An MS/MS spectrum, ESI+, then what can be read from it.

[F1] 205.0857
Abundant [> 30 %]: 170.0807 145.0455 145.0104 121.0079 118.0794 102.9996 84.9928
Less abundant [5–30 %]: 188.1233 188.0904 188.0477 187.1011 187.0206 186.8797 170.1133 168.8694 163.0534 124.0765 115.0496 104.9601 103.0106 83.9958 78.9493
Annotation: Ion formula probably C12H13O3+. Some main peaks are unassigned, so the spectrum may be mixed. Retention time: 5 s.

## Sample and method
Source: Rattus norvegicus
Genotype: high capacity runner
Material: plasma
Method: reversed phase LC-QTOF
Treatment: caloric restriction 40%
Time: 52 weeks of diet
Feeding state: Fast
Title: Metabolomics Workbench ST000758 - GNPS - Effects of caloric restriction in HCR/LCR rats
